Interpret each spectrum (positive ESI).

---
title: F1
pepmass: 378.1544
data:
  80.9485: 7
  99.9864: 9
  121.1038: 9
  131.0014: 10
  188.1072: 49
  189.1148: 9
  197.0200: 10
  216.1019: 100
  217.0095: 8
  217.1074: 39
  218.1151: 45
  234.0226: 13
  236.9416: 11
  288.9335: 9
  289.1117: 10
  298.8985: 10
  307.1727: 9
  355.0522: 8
C19H24NO7+; most likely C19H23NO7 as [M+H]+. No structure assigned. (p = 0.78). tR 3.8 min.
Peak formulas, by exact mass: 216.1019 = C13H14NO2+ | 188.1072 = C12H14NO+

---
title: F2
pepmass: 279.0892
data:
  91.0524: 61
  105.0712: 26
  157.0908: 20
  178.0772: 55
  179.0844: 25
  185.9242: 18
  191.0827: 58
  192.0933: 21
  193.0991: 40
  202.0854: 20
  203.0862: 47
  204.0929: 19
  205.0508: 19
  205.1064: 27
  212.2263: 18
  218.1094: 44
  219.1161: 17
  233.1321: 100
No formula scored well. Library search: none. tR 5.0 min.

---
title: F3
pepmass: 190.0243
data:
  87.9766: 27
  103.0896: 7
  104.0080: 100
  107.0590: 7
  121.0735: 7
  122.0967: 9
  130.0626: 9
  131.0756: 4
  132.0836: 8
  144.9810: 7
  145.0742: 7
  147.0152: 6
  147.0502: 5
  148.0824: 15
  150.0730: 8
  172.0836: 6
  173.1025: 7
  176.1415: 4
No formula scored well. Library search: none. tR 10.2 min.

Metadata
Organism listed for the study: Homo sapiens
Acquired on: maXis
Study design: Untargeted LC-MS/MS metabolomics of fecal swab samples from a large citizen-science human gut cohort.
Dataset: AmericanGut3K dataset
